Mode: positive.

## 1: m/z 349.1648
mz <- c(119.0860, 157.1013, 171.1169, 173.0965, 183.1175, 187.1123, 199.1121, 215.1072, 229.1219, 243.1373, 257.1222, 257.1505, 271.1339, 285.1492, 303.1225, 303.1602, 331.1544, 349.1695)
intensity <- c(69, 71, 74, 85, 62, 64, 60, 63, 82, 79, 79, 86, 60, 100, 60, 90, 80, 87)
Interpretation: Ion C19H25O6+, likely [M+H]+ of C19H24O6; structure open. Observed at 5.1 min.
Fragment ions: 349.1695 = C19H25O6+ precursor | 331.1544 = C19H23O5+ (H2O lost) | 303.1602 = C18H23O4+ (CH2O2 lost) | 285.1492 = C18H21O3+ (CH2O2 + H2O lost) | 271.1339 = C17H19O3+ (C2H6O3 lost) | 215.1072 = C14H15O2+ | 199.1121 = C14H15O+ | 187.1123 = C13H15O+ | 183.1175 = C14H15+ | 173.0965 = C12H13O+ | 171.1169 = C13H15+ | 157.1013 = C12H13+ | 119.0860 = C9H11+

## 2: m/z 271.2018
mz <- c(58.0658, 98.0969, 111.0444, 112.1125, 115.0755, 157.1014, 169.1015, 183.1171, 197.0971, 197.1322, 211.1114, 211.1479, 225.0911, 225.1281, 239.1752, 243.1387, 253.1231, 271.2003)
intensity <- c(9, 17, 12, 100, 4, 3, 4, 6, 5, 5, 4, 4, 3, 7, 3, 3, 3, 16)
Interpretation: Ion C14H27N2O3+, likely [M+H]+ of C14H26N2O3; structure open. Observed at 5.0 min.
Fragment ions: 271.2003 = C14H27N2O3+ precursor | 115.0755 = C6H11O2+ | 112.1125 = C7H14N+ | 111.0444 = C6H7O2+ | 98.0969 = C6H12N+ | 58.0658 = C3H8N+

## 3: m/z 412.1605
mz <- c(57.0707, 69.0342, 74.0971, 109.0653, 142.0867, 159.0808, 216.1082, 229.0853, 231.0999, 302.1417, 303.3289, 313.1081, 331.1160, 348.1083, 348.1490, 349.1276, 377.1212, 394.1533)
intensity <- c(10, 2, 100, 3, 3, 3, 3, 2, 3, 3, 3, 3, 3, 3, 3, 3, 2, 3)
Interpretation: Tentative composition C19H26NO9+. Observed at 3.5 min.
Fragment ions: 57.0707 = C4H9+

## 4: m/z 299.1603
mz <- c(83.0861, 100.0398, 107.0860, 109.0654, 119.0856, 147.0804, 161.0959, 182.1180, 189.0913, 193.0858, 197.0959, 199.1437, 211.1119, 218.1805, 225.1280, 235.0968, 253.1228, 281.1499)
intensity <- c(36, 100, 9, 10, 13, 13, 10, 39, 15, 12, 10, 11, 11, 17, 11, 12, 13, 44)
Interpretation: Tentative composition C14H23N2O5+. Observed at 3.4 min.
Fragment ions: 281.1499 = C14H21N2O4+ (H2O lost) | 235.0968 = C13H15O4+ (CH8N2O lost) | 193.0858 = C11H13O3+ | 189.0913 = C12H13O2+ | 182.1180 = C10H16NO2+ | 161.0959 = C11H13O+ | 147.0804 = C10H11O+ | 119.0856 = C9H11+ | 109.0654 = C7H9O+ | 107.0860 = C8H11+ | 100.0398 = C4H6NO2+ | 83.0861 = C6H11+

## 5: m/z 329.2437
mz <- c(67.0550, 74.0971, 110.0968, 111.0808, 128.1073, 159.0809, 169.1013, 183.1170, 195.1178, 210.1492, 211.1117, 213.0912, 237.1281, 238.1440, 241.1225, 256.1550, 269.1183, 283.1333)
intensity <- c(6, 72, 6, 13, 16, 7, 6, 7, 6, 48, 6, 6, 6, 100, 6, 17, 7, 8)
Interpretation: Low-mass fragments fit 128.1073 C7H14NO+, 111.0808 C7H11O+, 110.0968 C7H12N+, 74.0971 C4H12N+, 67.0550 C5H7+. Formula candidates: C17H33N2O4+ (55% of fragment height). Observed at 3.9 min.

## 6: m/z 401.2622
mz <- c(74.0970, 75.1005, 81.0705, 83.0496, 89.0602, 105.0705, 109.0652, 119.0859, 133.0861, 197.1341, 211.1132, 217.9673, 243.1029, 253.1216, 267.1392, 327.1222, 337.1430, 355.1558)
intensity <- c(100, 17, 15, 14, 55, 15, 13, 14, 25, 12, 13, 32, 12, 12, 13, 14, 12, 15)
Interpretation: Low-mass fragments fit 133.0861 C6H13O3+, 119.0859 C9H11+, 109.0652 C7H9O+, 105.0705 C8H9+, 89.0602 C4H9O2+, 83.0496 C5H7O+, 81.0705 C6H9+, 74.0970 C4H12N+. Observed at 4.5 min.

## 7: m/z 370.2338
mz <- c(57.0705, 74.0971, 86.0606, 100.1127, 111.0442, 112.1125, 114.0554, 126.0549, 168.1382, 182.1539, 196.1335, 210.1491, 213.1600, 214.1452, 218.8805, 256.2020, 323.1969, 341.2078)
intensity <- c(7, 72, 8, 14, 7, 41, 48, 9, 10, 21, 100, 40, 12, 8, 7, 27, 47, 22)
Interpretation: Tentative composition C18H32N3O5+. Observed at 3.4 min.
Fragment ions: 341.2078 = C17H29N2O5+ (CH3N lost) | 323.1969 = C17H27N2O4+ (CH5NO lost) | 256.2020 = C13H26N3O2+ | 214.1452 = C11H20NO3+ | 213.1600 = C11H21N2O2+ | 210.1491 = C12H20NO2+ | 196.1335 = C11H18NO2+ | 182.1539 = C11H20NO+ | 168.1382 = C10H18NO+ | 126.0549 = C6H8NO2+ | 114.0554 = C5H8NO2+ | 112.1125 = C7H14N+ | 111.0442 = C6H7O2+ | 100.1127 = C6H14N+ | 86.0606 = C4H8NO+ | 74.0971 = C4H12N+ | 57.0705 = C4H9+

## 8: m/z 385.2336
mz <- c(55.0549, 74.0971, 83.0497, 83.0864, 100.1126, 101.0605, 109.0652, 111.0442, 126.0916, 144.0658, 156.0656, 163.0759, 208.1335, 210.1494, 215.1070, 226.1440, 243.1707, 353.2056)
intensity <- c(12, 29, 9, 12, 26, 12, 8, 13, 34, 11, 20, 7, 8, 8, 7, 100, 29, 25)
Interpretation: Ion C19H33N2O6+, likely [M+H]+ of C19H32N2O6; structure open. Observed at 4.6 min.
Fragment ions: 243.1707 = C12H23N2O3+ | 226.1440 = C12H20NO3+ | 210.1494 = C12H20NO2+ | 208.1335 = C12H18NO2+ | 163.0759 = C10H11O2+ | 156.0656 = C7H10NO3+ | 144.0658 = C6H10NO3+ | 126.0916 = C7H12NO+ | 111.0442 = C6H7O2+ | 109.0652 = C7H9O+ | 101.0605 = C5H9O2+ | 100.1126 = C6H14N+ | 83.0864 = C6H11+ | 83.0497 = C5H7O+ | 74.0971 = C4H12N+ | 55.0549 = C4H7+

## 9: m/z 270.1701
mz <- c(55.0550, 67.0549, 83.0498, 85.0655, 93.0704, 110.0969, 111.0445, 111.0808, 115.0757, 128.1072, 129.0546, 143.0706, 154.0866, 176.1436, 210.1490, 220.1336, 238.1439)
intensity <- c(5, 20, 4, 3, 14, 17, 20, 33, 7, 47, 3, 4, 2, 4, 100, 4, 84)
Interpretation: Ion C14H24NO4+, likely [M+H]+ of C14H23NO4; structure open. Observed at 5.2 min.
Fragment ions: 238.1439 = C13H20NO3+ (CH4O lost) | 220.1336 = C13H18NO2+ (CH6O2 lost) | 210.1490 = C12H20NO2+ (C2H4O2 lost) | 176.1436 = C12H18N+ (C2H6O4 lost) | 128.1072 = C7H14NO+ | 115.0757 = C6H11O2+ | 111.0808 = C7H11O+ | 111.0445 = C6H7O2+ | 110.0969 = C7H12N+ | 93.0704 = C7H9+ | 83.0498 = C5H7O+ | 67.0549 = C5H7+ | 55.0550 = C4H7+

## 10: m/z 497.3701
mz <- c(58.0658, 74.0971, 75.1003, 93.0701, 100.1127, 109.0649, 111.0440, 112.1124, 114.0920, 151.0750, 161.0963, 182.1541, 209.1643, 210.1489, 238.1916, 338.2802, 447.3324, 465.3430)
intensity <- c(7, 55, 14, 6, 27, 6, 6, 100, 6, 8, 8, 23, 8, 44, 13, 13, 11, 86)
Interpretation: Tentative composition C26H49N4O5+. Observed at 4.9 min.
Fragment ions: 238.1916 = C13H24N3O+ | 210.1489 = C12H20NO2+ | 182.1541 = C11H20NO+ | 161.0963 = C11H13O+ | 114.0920 = C6H12NO+ | 112.1124 = C7H14N+ | 111.0440 = C6H7O2+ | 109.0649 = C7H9O+ | 100.1127 = C6H14N+ | 93.0701 = C7H9+ | 74.0971 = C4H12N+ | 58.0658 = C3H8N+

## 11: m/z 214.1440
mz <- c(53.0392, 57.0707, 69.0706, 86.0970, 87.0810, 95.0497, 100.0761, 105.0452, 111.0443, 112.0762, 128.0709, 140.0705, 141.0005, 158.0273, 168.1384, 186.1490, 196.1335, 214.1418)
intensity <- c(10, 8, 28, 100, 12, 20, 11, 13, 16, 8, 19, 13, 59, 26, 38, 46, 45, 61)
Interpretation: Neutral losses: H2O to 196.1335, CO to 186.1490, CH2O2 to 168.1384. Low-mass fragments fit 168.1384 C10H18NO+, 128.0709 C6H10NO2+, 112.0762 C6H10NO+, 111.0443 C6H7O2+, 100.0761 C5H10NO+, 95.0497 C6H7O+, 87.0810 C5H11O+, 86.0970 C5H12N+, 69.0706 C5H9+, 53.0392 C4H5+. Observed at 3.4 min.

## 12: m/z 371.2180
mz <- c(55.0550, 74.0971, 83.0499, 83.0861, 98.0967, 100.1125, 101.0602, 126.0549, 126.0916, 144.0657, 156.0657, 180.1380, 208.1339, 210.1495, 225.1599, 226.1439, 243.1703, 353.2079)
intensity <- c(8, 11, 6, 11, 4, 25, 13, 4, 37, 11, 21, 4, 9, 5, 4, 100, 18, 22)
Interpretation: Ion C18H31N2O6+, likely [M+H]+ of C18H30N2O6; structure open. Observed at 3.6 min.
Fragment ions: 353.2079 = C18H29N2O5+ (H2O lost) | 243.1703 = C12H23N2O3+ | 226.1439 = C12H20NO3+ | 210.1495 = C12H20NO2+ | 208.1339 = C12H18NO2+ | 156.0657 = C7H10NO3+ | 144.0657 = C6H10NO3+ | 126.0916 = C7H12NO+ | 126.0549 = C6H8NO2+ | 101.0602 = C5H9O2+ | 100.1125 = C6H14N+ | 98.0967 = C6H12N+ | 83.0861 = C6H11+ | 83.0499 = C5H7O+ | 74.0971 = C4H12N+ | 55.0550 = C4H7+

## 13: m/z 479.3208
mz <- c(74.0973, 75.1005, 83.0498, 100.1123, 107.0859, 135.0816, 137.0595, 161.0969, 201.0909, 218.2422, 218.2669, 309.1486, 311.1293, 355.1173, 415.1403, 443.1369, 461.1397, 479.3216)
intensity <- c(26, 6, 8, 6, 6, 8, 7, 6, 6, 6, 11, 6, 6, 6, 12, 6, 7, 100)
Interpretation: Tentative composition C23H44N4NaO5+. Another ion of the same compound would help confirm this. Observed at 3.5 min.
Fragment ions: 479.3216 = C23H44N4NaO5+ precursor | 201.0909 = C13H13O2+ | 161.0969 = C11H13O+ | 137.0595 = C8H9O2+ | 135.0816 = C9H11O+ | 107.0859 = C8H11+ | 100.1123 = C6H14N+ | 83.0498 = C5H7O+ | 74.0973 = C4H12N+

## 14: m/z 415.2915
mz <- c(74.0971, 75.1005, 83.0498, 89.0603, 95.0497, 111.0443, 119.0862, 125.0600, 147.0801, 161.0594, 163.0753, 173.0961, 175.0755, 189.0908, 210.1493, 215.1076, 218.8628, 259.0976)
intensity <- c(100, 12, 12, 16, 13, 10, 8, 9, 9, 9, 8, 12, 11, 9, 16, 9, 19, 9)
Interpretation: The ion is C20H39N4O5+. This scan alone may not settle the call. Observed at 3.2 min.
Fragment ions: 215.1076 = C14H15O2+ | 210.1493 = C12H20NO2+ | 175.0755 = C11H11O2+ | 173.0961 = C12H13O+ | 163.0753 = C10H11O2+ | 161.0594 = C10H9O2+ | 125.0600 = C7H9O2+ | 119.0862 = C9H11+ | 111.0443 = C6H7O2+ | 95.0497 = C6H7O+ | 83.0498 = C5H7O+ | 74.0971 = C4H12N+

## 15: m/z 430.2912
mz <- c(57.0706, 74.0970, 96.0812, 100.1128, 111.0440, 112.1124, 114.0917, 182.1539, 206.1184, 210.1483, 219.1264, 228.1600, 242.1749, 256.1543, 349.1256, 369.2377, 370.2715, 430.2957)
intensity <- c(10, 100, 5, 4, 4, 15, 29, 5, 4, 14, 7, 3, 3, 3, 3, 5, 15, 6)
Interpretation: Tentative composition C21H40N3O6+. Observed at 4.6 min.
Fragment ions: 430.2957 = C21H40N3O6+ precursor | 370.2715 = C19H36N3O4+ (C2H4O2 lost) | 182.1539 = C11H20NO+ | 114.0917 = C6H12NO+ | 112.1124 = C7H14N+ | 96.0812 = C6H10N+ | 74.0970 = C4H12N+ | 57.0706 = C4H9+

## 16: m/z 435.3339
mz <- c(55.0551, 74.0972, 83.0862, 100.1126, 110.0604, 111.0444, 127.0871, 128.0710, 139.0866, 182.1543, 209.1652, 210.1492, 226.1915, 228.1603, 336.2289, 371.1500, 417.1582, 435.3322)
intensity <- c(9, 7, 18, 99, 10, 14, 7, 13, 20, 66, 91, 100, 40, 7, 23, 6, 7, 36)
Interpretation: Ion C24H43N4O3+, likely [M+H]+ of C24H42N4O3; structure open. Observed at 4.1 min.
Fragment ions: 435.3322 = C24H43N4O3+ precursor | 336.2289 = C18H30N3O3+ (C6H13N lost) | 228.1603 = C12H22NO3+ | 226.1915 = C12H24N3O+ | 210.1492 = C12H20NO2+ | 209.1652 = C12H21N2O+ | 182.1543 = C11H20NO+ | 139.0866 = C7H11N2O+ | 128.0710 = C6H10NO2+ | 127.0871 = C6H11N2O+ | 111.0444 = C6H7O2+ | 110.0604 = C6H8NO+ | 100.1126 = C6H14N+ | 83.0862 = C6H11+ | 74.0972 = C4H12N+ | 55.0551 = C4H7+

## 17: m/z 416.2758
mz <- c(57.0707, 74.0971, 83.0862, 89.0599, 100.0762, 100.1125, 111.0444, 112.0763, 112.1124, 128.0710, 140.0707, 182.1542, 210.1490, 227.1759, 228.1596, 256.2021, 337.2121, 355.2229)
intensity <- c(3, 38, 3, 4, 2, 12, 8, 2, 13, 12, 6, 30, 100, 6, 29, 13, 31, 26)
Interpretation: Low-mass fragments fit 140.0707 C7H10NO2+, 128.0710 C6H10NO2+, 112.1124 C7H14N+, 111.0444 C6H7O2+, 100.1125 C6H14N+, 74.0971 C4H12N+. Observed at 3.7 min.

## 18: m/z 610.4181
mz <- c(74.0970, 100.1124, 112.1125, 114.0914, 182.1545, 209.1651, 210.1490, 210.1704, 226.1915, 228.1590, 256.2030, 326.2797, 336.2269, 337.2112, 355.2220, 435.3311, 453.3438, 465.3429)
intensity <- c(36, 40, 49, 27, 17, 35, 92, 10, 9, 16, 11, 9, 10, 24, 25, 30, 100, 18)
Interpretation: Low-mass fragments fit 114.0914 C6H12NO+, 112.1125 C7H14N+, 100.1124 C6H14N+, 74.0970 C4H12N+. Observed at 4.6 min.

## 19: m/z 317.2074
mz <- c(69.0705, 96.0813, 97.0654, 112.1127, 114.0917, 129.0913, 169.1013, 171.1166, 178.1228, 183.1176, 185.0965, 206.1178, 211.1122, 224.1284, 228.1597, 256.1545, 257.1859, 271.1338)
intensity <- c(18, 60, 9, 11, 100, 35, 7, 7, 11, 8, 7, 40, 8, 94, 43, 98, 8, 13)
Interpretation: Formula candidates: C15H29N2O5+ (81% of fragment height). The first would be C15H28N2O5 as [M+H]+. Under C15H29N2O5+: fragment formulas: 256.1545 C13H22NO4+, 228.1597 C12H22NO3+, 224.1284 C12H18NO3+, 206.1178 C12H16NO2+, 185.0965 C13H13O+, 183.1176 C14H15+, 171.1166 C13H15+, 169.1013 C13H13+, 129.0913 C7H13O2+, 114.0917 C6H12NO+, 112.1127 C7H14N+, 97.0654 C6H9O+, 96.0813 C6H10N+, 69.0705 C5H9+. Observed at 4.0 min.

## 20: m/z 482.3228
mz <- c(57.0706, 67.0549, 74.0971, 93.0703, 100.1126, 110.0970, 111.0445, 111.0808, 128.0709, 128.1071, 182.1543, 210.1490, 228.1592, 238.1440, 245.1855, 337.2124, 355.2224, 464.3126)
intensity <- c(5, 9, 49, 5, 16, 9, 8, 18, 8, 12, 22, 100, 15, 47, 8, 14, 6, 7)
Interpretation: Tentative composition C25H44N3O6+. Observed at 5.1 min.
Fragment ions: 464.3126 = C25H42N3O5+ (H2O lost) | 337.2124 = C18H29N2O4+ | 238.1440 = C13H20NO3+ | 210.1490 = C12H20NO2+ | 182.1543 = C11H20NO+ | 128.1071 = C7H14NO+ | 128.0709 = C6H10NO2+ | 111.0808 = C7H11O+ | 111.0445 = C6H7O2+ | 110.0970 = C7H12N+ | 100.1126 = C6H14N+ | 93.0703 = C7H9+ | 74.0971 = C4H12N+ | 67.0549 = C5H7+ | 57.0706 = C4H9+

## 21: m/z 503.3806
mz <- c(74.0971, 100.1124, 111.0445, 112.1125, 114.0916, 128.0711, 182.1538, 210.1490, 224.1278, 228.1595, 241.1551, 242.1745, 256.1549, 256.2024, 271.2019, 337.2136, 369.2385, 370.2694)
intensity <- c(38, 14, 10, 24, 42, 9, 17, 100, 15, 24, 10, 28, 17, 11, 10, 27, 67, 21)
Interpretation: Low-mass fragments fit 128.0711 C6H10NO2+, 114.0916 C6H12NO+, 112.1125 C7H14N+, 111.0445 C6H7O2+, 100.1124 C6H14N+, 74.0971 C4H12N+. Observed at 4.6 min.

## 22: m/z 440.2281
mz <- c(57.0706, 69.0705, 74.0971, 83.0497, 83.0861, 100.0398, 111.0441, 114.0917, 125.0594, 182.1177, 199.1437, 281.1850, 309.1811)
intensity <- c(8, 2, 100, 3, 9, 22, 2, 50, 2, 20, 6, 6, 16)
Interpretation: Tentative composition C22H34NO8+. Observed at 4.6 min.
Ranked candidates for C22H30O8 [M+NH4]+: Valtrate, CC(=O)OCC1=COC(OC(=O)CC(C)C)C2C1=CC(OC(=O)CC(C)C)C21CO1: 0.11 | none of these: 0.89
Fragment ions: 182.1177 = C10H16NO2+ | 114.0917 = C6H12NO+ | 100.0398 = C4H6NO2+ | 83.0861 = C6H11+ | 74.0971 = C4H12N+ | 57.0706 = C4H9+

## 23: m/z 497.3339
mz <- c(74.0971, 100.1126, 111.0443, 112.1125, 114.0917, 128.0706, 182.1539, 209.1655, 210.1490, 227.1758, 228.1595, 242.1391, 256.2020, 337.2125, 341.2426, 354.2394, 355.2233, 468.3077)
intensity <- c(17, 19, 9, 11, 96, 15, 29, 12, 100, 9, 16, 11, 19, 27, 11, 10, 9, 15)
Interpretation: Low-mass fragments fit 128.0706 C6H10NO2+, 114.0917 C6H12NO+, 112.1125 C7H14N+, 111.0443 C6H7O2+, 100.1126 C6H14N+, 74.0971 C4H12N+. Formula candidates: C25H45N4O6+ (79% of fragment height). Observed at 4.3 min.

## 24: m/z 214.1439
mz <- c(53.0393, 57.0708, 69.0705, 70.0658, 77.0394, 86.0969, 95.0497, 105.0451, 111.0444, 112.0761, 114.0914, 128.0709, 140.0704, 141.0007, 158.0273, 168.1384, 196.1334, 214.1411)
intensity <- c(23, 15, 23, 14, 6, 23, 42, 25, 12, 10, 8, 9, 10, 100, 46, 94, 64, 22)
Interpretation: The ion is C11H20NO3+. Observed at 4.2 min.
Fragment ions: 196.1334 = C11H18NO2+ (H2O lost) | 168.1384 = C10H18NO+ (CH2O2 lost) | 140.0704 = C7H10NO2+ (C4H10O lost) | 128.0709 = C6H10NO2+ (C5H10O lost) | 114.0914 = C6H12NO+ | 112.0761 = C6H10NO+ | 111.0444 = C6H7O2+ | 95.0497 = C6H7O+ | 86.0969 = C5H12N+ | 77.0394 = C6H5+ | 70.0658 = C4H8N+ | 69.0705 = C5H9+ | 57.0708 = C4H9+ | 53.0393 = C4H5+

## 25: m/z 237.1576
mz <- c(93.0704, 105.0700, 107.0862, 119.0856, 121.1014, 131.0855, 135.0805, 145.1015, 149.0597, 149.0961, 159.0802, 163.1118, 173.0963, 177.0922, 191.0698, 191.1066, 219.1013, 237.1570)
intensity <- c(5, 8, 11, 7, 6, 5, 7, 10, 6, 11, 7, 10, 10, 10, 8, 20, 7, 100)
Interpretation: Ion C11H22N2NaO2+, likely [M+Na]+ of C11H22N2O2; structure open. Another ion of the same compound would help confirm this. Observed at 4.0 min.
Fragment ions: 237.1570 = C11H22N2NaO2+ precursor | 163.1118 = C11H15O+ (H7N2NaO lost) | 149.0961 = C10H13O+ (CH9N2NaO lost) | 145.1015 = C11H13+ (H9N2NaO2 lost) | 135.0805 = C9H11O+ | 131.0855 = C10H11+ | 121.1014 = C9H13+ | 119.0856 = C9H11+ | 107.0862 = C8H11+ | 105.0700 = C8H9+ | 93.0704 = C7H9+

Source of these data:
Source given for the study: environmental samples
Acquired on: Q Exactive HF
Preparation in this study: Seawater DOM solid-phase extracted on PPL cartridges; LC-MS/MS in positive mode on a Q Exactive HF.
Material: seawater dissolved organic matter
Method: LC-MS/MS positive mode, Q Exactive HF
Extract: PPL solid-phase extraction
Setting: incubation experiment E3
Title: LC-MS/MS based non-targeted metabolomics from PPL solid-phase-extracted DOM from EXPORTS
